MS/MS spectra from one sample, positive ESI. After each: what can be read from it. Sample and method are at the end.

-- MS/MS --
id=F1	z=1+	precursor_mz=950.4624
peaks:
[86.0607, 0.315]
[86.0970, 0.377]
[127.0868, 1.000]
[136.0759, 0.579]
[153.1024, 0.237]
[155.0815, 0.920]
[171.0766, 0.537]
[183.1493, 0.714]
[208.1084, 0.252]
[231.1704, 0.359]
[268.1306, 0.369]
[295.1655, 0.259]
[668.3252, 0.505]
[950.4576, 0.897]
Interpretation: Fragments with one fitting formula: 171.0766 C7H11N2O3+, 153.1024 C8H13N2O+, 127.0868 C6H11N2O+, 86.0970 C5H12N+, 86.0607 C4H8NO+. Commonly read as 86.0970 (leucine or isoleucine immonium), though other structures fit. Formula: undetermined. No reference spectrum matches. Observed at 2.8 min.

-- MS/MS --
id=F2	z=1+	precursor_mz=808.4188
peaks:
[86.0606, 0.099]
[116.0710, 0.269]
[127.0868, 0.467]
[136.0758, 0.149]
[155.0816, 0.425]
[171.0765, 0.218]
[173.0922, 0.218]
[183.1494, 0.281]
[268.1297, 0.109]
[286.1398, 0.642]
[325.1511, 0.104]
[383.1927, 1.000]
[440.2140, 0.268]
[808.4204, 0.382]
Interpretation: Fragments with one fitting formula: 173.0922 C7H13N2O3+, 171.0765 C7H11N2O3+, 127.0868 C6H11N2O+, 116.0710 C5H10NO2+, 86.0606 C4H8NO+. Formula: undetermined. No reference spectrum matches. Observed at 2.9 min.

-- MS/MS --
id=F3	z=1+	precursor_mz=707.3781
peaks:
[86.0607, 0.167] "C4H8NO+"
[86.0971, 0.180] "C5H12N+"
[116.0709, 0.310] "C5H10NO2+"
[127.0868, 0.759] "C6H11N2O+"
[155.0816, 0.598] "C7H11N2O2+"
[171.0766, 0.258] "C7H11N2O3+"
[173.0923, 0.255] "C7H13N2O3+"
[183.1493, 0.173] "C10H19N2O+"
[231.1705, 0.130] "C11H23N2O3+"
[250.1554, 0.137] "C13H20N3O2+"
[286.1399, 0.674]
[383.1928, 0.833]
[440.2139, 0.273] "C19H30N5O7+"
[707.3760, 1.000] "precursor"
Interpretation: Best ion formula, uncertain: C32H51N8O10+. Estimated probability 0.63. Observed at 2.9 min.

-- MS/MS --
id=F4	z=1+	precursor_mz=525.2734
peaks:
[86.0970, 0.586] "C5H12N+"
[91.0547, 0.040]
[119.0494, 0.035]
[121.0650, 0.034]
[132.1020, 0.100] "C6H14NO2+"
[136.0758, 1.000] "C8H10NO+"
[185.1649, 0.068] "C10H21N2O+"
[203.1178, 0.027]
[231.1129, 0.711] "C13H15N2O2+"
[231.1702, 0.817] "C11H23N2O3+"
[249.1597, 0.031]
[278.1387, 0.052] "C15H20NO4+"
[295.1120, 0.276]
[295.1648, 0.415] "C15H23N2O4+"
Interpretation: Best ion formula, uncertain: C28H37N4O6+. This scan alone may not settle the call. Estimated probability 0.67. Observed at 2.9 min.

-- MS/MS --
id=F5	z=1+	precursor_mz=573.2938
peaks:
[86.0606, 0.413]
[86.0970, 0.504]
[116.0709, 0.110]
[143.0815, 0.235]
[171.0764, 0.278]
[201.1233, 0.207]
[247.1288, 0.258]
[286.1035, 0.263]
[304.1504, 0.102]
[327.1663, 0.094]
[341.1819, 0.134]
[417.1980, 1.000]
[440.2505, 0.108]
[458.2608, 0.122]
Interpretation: Fragments with one fitting formula: 171.0764 C7H11N2O3+, 143.0815 C6H11N2O2+, 116.0709 C5H10NO2+, 86.0970 C5H12N+, 86.0606 C4H8NO+. Commonly read as 86.0970 (leucine or isoleucine immonium), though other structures fit. Formula: undetermined. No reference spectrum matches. Observed at 2.9 min.

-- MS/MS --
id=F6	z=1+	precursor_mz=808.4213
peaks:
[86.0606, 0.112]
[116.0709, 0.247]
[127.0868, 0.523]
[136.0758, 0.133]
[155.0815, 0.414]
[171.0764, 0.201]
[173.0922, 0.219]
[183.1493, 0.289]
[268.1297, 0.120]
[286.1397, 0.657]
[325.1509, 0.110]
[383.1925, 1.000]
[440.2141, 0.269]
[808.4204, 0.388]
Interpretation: Fragments with one fitting formula: 173.0922 C7H13N2O3+, 171.0764 C7H11N2O3+, 127.0868 C6H11N2O+, 116.0709 C5H10NO2+, 86.0606 C4H8NO+. Formula: undetermined. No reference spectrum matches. Observed at 2.9 min.

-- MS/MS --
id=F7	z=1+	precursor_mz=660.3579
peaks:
[86.0970, 1.000] "C5H12N+"
[116.0709, 0.477] "C5H10NO2+"
[143.1179, 0.403] "C7H15N2O+"
[159.1128, 0.249] "C7H15N2O2+"
[171.0764, 0.402] "C7H11N2O3+"
[228.0978, 0.581] "C9H14N3O4+"
[240.1342, 0.224] "C11H18N3O3+"
[246.1084, 0.174] "C9H16N3O5+"
[331.1974, 0.199] "C14H27N4O5+"
[396.1880, 0.351]
[414.1982, 0.354]
[509.2720, 0.249]
[527.2825, 0.438]
[545.2933, 0.319]
Interpretation: Likely formula C28H49N7O11 ([M+H]+, ion C28H50N7O11+). Estimated probability 0.84. Observed at 2.9 min.

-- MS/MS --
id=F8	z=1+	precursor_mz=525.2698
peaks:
[86.0970, 0.941] "C5H12N+"
[91.0546, 0.028]
[118.0865, 0.042] "C5H12NO2+"
[132.1020, 0.078] "C6H14NO2+"
[136.0758, 0.442] "C8H10NO+"
[155.0815, 0.045] "C7H11N2O2+"
[169.1336, 0.041] "C9H17N2O+"
[185.1649, 0.085] "C10H21N2O+"
[203.1181, 0.032]
[231.1129, 0.888] "C13H15N2O2+"
[231.1703, 1.000] "C11H23N2O3+"
[277.1203, 0.034]
[295.1109, 0.317]
[295.1638, 0.177] "C15H23N2O4+"
Interpretation: Best ion formula, uncertain: C28H37N4O6+. This scan alone may not settle the call. Estimated probability 0.71. Observed at 2.9 min.

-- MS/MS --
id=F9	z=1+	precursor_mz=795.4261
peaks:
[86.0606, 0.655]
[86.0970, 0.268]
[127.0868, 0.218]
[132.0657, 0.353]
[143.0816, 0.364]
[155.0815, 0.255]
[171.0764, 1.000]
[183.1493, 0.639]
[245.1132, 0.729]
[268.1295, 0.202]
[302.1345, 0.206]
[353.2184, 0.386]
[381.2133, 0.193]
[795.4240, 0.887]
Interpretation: Fragments with one fitting formula: 171.0764 C7H11N2O3+, 143.0816 C6H11N2O2+, 132.0657 C5H10NO3+, 86.0970 C5H12N+, 86.0606 C4H8NO+. Commonly read as 86.0970 (leucine or isoleucine immonium), though other structures fit. Formula: undetermined. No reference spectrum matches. Observed at 2.9 min.

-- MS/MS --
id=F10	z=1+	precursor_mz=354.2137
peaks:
[84.0449, 0.076] "C4H6NO+"
[86.0969, 0.054] "C5H12N+"
[136.0757, 0.042] "C8H10NO+"
[153.1022, 0.044] "C8H13N2O+"
[154.0862, 0.034] "C8H12NO2+"
[178.0975, 0.042] "C9H12N3O+"
[181.0971, 0.049] "C9H13N2O2+"
[206.0924, 0.042] "C10H12N3O2+"
[225.1232, 0.048] "C11H17N2O3+"
[241.1300, 0.048] "C10H17N4O3+"
[249.1597, 0.051] "C14H21N2O2+"
[294.1812, 0.110] "C15H24N3O3+ loss of CH4N2O"
[295.1651, 0.384] "C15H23N2O4+ loss of CH5N3"
[354.2132, 1.000] "precursor"
Interpretation: Likely formula C16H27N5O4 ([M+H]+, ion C16H28N5O4+). Class: Carboxylic acids and derivatives. Estimated probability 0.87. Observed at 3.0 min.

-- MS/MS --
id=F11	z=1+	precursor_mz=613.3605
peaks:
[86.0606, 0.028]
[86.0970, 0.251] "C5H12N+"
[116.0710, 0.514] "C5H10NO2+"
[127.0868, 0.054] "C6H11N2O+"
[132.1022, 0.021]
[155.0815, 0.050] "C7H11N2O2+"
[169.1338, 0.024]
[173.0923, 1.000] "C7H13N2O3+"
[183.1131, 0.069] "C9H15N2O2+"
[185.1648, 0.028]
[211.1077, 0.037]
[231.1704, 0.280] "C11H23N2O3+"
[365.1820, 0.047]
[383.1927, 0.211] "C17H27N4O6+"
Interpretation: Best ion formula, uncertain: C28H49N6O9+. Estimated probability 0.71. Observed at 3.0 min.

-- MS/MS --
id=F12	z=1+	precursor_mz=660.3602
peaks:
[86.0970, 1.000] "C5H12N+"
[116.0710, 0.631] "C5H10NO2+"
[143.1180, 0.437] "C7H15N2O+"
[159.1129, 0.260] "C7H15N2O2+"
[171.0765, 0.451] "C7H11N2O3+"
[228.0979, 0.704] "C9H14N3O4+"
[240.1342, 0.203] "C11H18N3O3+"
[246.1083, 0.203] "C9H16N3O5+"
[331.1981, 0.223] "C14H27N4O5+"
[396.1877, 0.396]
[414.1986, 0.475]
[509.2724, 0.286]
[527.2830, 0.599]
[545.2936, 0.428]
Interpretation: Likely formula C28H49N7O11 ([M+H]+, ion C28H50N7O11+). Estimated probability 0.84. Observed at 3.0 min.

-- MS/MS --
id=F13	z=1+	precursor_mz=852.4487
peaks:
[86.0606, 0.469] "C4H8NO+"
[132.0657, 0.236] "C5H10NO3+"
[143.0816, 0.334] "C6H11N2O2+"
[155.0815, 0.168] "C7H11N2O2+"
[171.0764, 1.000] "C7H11N2O3+"
[183.1493, 0.768] "C10H19N2O+"
[245.1132, 0.607] "C10H17N2O5+"
[268.1295, 0.209]
[270.1448, 0.227] "C12H20N3O4+"
[353.2184, 0.500]
[381.2132, 0.219]
[410.2392, 0.214]
[438.2347, 0.284]
[682.3409, 0.630]
Interpretation: Likely formula C38H61N9O13 ([M+H]+, ion C38H62N9O13+). Estimated probability 0.78. Observed at 3.0 min.

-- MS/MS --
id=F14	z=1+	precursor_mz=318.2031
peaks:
[86.0970, 0.111] "C5H12N+"
[87.0558, 0.090] "C3H7N2O+"
[114.0916, 0.092] "C6H12NO+"
[132.1020, 0.048] "C6H14NO2+"
[159.1128, 1.000] "C7H15N2O2+"
[173.1285, 0.162] "C8H17N2O2+"
[187.1077, 0.262] "C8H15N2O3+"
[201.1234, 0.036]
[219.0764, 0.034]
[231.1703, 0.028]
[254.1174, 0.018]
Interpretation: Likely formula C14H27N3O5 ([M+H]+, ion C14H28N3O5+). Class: Carboxylic acids and derivatives. Estimated probability 0.98. Observed at 3.0 min.
Candidates for C14H27N3O5 [M+H]+, with the chance of each: Ser-Val-Leu, CC(C)CC(NC(=O)C(NC(=O)C(N)CO)C(C)C)C(=O)O (25%) | Ser-Val-Ile, CCC(C)C(NC(=O)C(NC(=O)C(N)CO)C(C)C)C(=O)O (12%) | other (63%)

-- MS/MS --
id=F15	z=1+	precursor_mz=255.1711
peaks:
[84.0814, 0.057] "C5H10N+"
[86.0970, 0.078] "C5H12N+"
[94.0656, 0.046] "C6H8N+"
[96.0812, 0.088] "C6H10N+"
[110.0967, 0.048] "C7H12N+"
[112.1003, 0.194]
[112.1123, 0.583] "C7H14N+"
[125.1075, 0.104] "C7H13N2+"
[156.1019, 0.074] "C8H14NO2+ loss of C5H9NO"
[181.1699, 0.518] "C11H21N2+ loss of C2H2O3"
[183.1856, 0.048] "C11H23N2+ loss of C2O3"
[209.1648, 0.190] "C12H21N2O+ loss of CH2O2"
[227.1753, 1.000] "C12H23N2O2+ loss of CO"
[255.1706, 0.144] "precursor"
Interpretation: Composition C13H23N2O3+; not identified further. Class: Carboxylic acids and derivatives. This scan alone may not settle the call. Estimated probability 0.92. Observed at 3.0 min.

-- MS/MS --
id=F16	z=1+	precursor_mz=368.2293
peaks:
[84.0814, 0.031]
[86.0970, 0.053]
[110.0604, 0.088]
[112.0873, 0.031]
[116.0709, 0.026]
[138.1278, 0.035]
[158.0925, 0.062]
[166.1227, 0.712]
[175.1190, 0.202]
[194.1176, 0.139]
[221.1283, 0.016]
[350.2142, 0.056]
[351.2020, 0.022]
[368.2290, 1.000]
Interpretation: Fragments with one fitting formula: 110.0604 C6H8NO+, 86.0970 C5H12N+. Formula: undetermined. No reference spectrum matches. Observed at 3.0 min.

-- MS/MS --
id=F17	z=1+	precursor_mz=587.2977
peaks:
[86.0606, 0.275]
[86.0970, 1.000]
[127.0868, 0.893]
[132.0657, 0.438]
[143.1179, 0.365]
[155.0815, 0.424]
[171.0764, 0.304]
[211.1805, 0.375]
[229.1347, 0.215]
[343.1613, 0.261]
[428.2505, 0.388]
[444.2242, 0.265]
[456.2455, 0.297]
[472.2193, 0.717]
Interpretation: Fragments with one fitting formula: 171.0764 C7H11N2O3+, 132.0657 C5H10NO3+, 127.0868 C6H11N2O+, 86.0970 C5H12N+, 86.0606 C4H8NO+. Commonly read as 86.0970 (leucine or isoleucine immonium), though other structures fit. Candidate ion formulas, none certain: C31H43N2O9+ 0.10. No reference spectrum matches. Observed at 3.1 min.

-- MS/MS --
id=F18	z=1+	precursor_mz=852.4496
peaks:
[86.0606, 0.556] "C4H8NO+"
[86.0970, 0.195] "C5H12N+"
[132.0658, 0.269] "C5H10NO3+"
[143.0816, 0.339] "C6H11N2O2+"
[155.0816, 0.232] "C7H11N2O2+"
[171.0765, 1.000] "C7H11N2O3+"
[183.1494, 0.717] "C10H19N2O+"
[245.1134, 0.520]
[268.1295, 0.255]
[353.2186, 0.435]
[381.2140, 0.231]
[410.2397, 0.219]
[438.2350, 0.275]
[682.3405, 0.546]
Interpretation: Likely formula C38H61N9O13 ([M+H]+, ion C38H62N9O13+). Estimated probability 0.78. Observed at 3.1 min.

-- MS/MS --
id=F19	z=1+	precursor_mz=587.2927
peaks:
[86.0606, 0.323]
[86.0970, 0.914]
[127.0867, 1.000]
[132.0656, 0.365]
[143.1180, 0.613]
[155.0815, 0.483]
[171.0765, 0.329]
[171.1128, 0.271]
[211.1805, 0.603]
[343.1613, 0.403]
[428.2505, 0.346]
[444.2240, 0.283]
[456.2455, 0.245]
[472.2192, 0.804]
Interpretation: Fragments with one fitting formula: 171.0765 C7H11N2O3+, 132.0656 C5H10NO3+, 86.0970 C5H12N+, 86.0606 C4H8NO+. Commonly read as 86.0970 (leucine or isoleucine immonium), though other structures fit. Formula: undetermined. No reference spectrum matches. Observed at 3.1 min.

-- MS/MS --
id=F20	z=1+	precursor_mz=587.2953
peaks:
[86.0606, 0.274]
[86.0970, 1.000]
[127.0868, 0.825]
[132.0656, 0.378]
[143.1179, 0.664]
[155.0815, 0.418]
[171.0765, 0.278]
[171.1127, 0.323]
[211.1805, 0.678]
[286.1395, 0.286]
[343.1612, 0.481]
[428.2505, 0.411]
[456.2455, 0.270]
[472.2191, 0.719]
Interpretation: Fragments with one fitting formula: 171.0765 C7H11N2O3+, 132.0656 C5H10NO3+, 86.0970 C5H12N+, 86.0606 C4H8NO+. Commonly read as 86.0970 (leucine or isoleucine immonium), though other structures fit. Formula: undetermined. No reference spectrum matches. Observed at 3.1 min.

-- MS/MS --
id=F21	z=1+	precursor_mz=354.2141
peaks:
[84.0450, 0.067] "C4H6NO+"
[84.0813, 0.037] "C5H10N+"
[86.0970, 0.061] "C5H12N+"
[136.0758, 0.039] "C8H10NO+"
[153.1022, 0.041] "C8H13N2O+"
[154.0863, 0.038] "C8H12NO2+"
[181.0971, 0.042] "C9H13N2O2+"
[241.1302, 0.036] "C10H17N4O3+"
[249.1600, 0.050] "C14H21N2O2+"
[253.1183, 0.067] "C12H17N2O4+"
[294.1812, 0.118] "C15H24N3O3+ loss of CH4N2O"
[295.1653, 0.351] "C15H23N2O4+ loss of CH5N3"
[337.1869, 0.044] "C16H25N4O4+ loss of NH3"
[354.2130, 1.000] "precursor"
Interpretation: Likely formula C16H27N5O4 ([M+H]+, ion C16H28N5O4+). Class: Carboxylic acids and derivatives. Estimated probability 0.86. Observed at 3.1 min.

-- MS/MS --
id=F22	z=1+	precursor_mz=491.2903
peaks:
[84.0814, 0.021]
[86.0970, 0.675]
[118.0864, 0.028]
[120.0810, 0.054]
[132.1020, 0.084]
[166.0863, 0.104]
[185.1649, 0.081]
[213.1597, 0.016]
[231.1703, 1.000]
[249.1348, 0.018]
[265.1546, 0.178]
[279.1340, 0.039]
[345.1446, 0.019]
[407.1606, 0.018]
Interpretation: Fragments with one fitting formula: 120.0810 C8H10N+, 86.0970 C5H12N+. Commonly read as 86.0970 (leucine or isoleucine immonium), though other structures fit. Candidate ion formulas, none certain: C30H39N2O4+ 0.33. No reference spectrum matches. Observed at 3.2 min.

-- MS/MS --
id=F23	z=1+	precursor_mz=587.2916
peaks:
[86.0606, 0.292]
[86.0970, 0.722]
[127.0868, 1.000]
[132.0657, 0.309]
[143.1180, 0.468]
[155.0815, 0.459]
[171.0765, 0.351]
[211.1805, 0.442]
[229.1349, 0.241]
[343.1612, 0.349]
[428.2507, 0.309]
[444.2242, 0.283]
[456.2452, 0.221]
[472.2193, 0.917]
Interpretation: Fragments with one fitting formula: 171.0765 C7H11N2O3+, 132.0657 C5H10NO3+, 127.0868 C6H11N2O+, 86.0970 C5H12N+, 86.0606 C4H8NO+. Commonly read as 86.0970 (leucine or isoleucine immonium), though other structures fit. Formula: undetermined. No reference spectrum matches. Observed at 3.2 min.

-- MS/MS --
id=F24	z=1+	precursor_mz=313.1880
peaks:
[84.0813, 0.014]
[86.0970, 0.022] "C5H12N+"
[140.0706, 0.189] "C7H10NO2+"
[141.0547, 0.013]
[207.1492, 0.042] "C12H19N2O+"
[208.1333, 0.351] "C12H18NO2+"
[249.1712, 0.014]
[250.1550, 0.078] "C13H20N3O2+ loss of CH5NO2"
[253.1546, 0.013]
[254.1386, 0.375] "C13H20NO4+ loss of CH5N3"
[271.1651, 0.025] "C13H23N2O4+ loss of CH2N2"
[278.1496, 0.016] "C14H20N3O3+ loss of H2O + NH3"
[295.1763, 0.150] "C14H23N4O3+ loss of H2O"
[313.1869, 1.000] "precursor"
Interpretation: Likely formula C14H24N4O4 ([M+H]+, ion C14H25N4O4+). Class: Carboxylic acids and derivatives. Estimated probability 0.87. Observed at 3.2 min.

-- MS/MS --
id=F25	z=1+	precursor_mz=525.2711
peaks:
[120.0810, 0.149] "C8H10N+"
[166.0863, 0.521] "C9H12NO2+"
[219.1492, 0.033]
[265.1547, 1.000] "C14H21N2O3+"
Interpretation: Best ion formula, uncertain: C28H37N4O6+. Estimated probability 0.74. Observed at 3.2 min.

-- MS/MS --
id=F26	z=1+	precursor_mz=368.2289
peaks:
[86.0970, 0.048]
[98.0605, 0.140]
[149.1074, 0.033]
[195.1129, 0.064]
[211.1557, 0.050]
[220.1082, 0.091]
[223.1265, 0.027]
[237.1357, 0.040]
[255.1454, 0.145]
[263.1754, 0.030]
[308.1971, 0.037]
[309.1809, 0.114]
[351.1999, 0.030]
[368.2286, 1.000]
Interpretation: Candidate ion formulas, none certain: C17H30N5O4+ 0.60. The first would be C17H29N5O4 as [M+H]+. If C17H30N5O4+: fragments: 309.1809 C16H25N2O4+, 308.1971 C16H26N3O3+, 263.1754 C15H23N2O2+, 255.1454 C11H19N4O3+, 237.1357 C11H17N4O2+, 220.1082 C11H14N3O2+, 211.1557 C10H19N4O+, 195.1129 C10H15N2O2+, 149.1074 C9H13N2+, 98.0605 C5H8NO+, 86.0970 C5H12N+. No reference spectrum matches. Observed at 3.2 min.

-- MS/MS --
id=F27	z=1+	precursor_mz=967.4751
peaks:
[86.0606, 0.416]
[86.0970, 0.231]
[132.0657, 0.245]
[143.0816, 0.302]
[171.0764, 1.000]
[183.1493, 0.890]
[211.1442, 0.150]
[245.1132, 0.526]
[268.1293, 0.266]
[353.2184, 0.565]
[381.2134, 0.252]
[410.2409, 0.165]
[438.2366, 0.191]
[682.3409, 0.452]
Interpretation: Fragments with one fitting formula: 171.0764 C7H11N2O3+, 143.0816 C6H11N2O2+, 132.0657 C5H10NO3+, 86.0970 C5H12N+, 86.0606 C4H8NO+. Commonly read as 86.0970 (leucine or isoleucine immonium), though other structures fit. Formula: undetermined. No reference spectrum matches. Observed at 3.3 min.

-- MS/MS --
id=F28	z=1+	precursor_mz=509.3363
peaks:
[86.0970, 0.711] "C5H12N+"
[103.0546, 0.016]
[118.0866, 0.032]
[120.0810, 1.000] "C8H10N+"
[132.1021, 0.030]
[199.1805, 0.029]
[219.1492, 0.058] "C13H19N2O+"
[245.1860, 0.400] "C12H25N2O3+"
[265.1547, 0.470] "C14H21N2O3+"
Interpretation: [M+NH4]+ of C26H41N3O6; a weak lead is CCCCC(NC(=O)C(CC(C)C)NC(=O)C(Cc1ccccc1)NC(=O)OC(C)(C)C)C(=O)O or something close to it. Estimated probability 0.50. Observed at 3.3 min.

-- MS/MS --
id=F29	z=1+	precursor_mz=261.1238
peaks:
[86.0606, 0.302] "C4H8NO+"
[103.0545, 0.014]
[114.0552, 0.156] "C5H8NO2+"
[120.0810, 1.000] "C8H10N+"
[131.0492, 0.026]
[136.0757, 0.012]
[170.0687, 0.063]
[170.0963, 0.029]
[187.1229, 0.019]
[215.1178, 0.029]
[233.1284, 0.070] "C13H17N2O2+ loss of CO"
[243.1128, 0.010]
[261.1233, 0.797] "precursor"
Interpretation: Likely cyclo(-L-Phe-D-6-Hyp), O=C1C(Cc2ccccc2)N=C(O)C2(O)CCCN12 or a close isomer (C14H16N2O3, [M+H]+). Class: Carboxylic acids and derivatives. Estimated probability 0.73. Observed at 3.3 min.
Candidates for C14H16N2O3 [M+H]+, with the chance of each: cyclo(Phe-4-Hyp), O=C1C(Cc2ccccc2)N=C(O)C2CC(O)CN12 (30%) | cyclo(-L-Phe-D-6-Hyp), O=C1C(Cc2ccccc2)N=C(O)C2(O)CCCN12 (22%) | O=C1NC(Cc2ccccc2)C(=O)N2CCC(O)C12 (8%) | 3S-hydroxylcyclo(S-Pro-S-Phe), O=C1NC(Cc2ccccc2)C(=O)N2C(O)CCC12 (6%) | other (34%)

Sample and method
Organism: Alteromonas
Acquired on: Q Exactive
Genotype: wild type
Extract: PPL SPE, not acidified
Medium: iron-supplemented medium
Data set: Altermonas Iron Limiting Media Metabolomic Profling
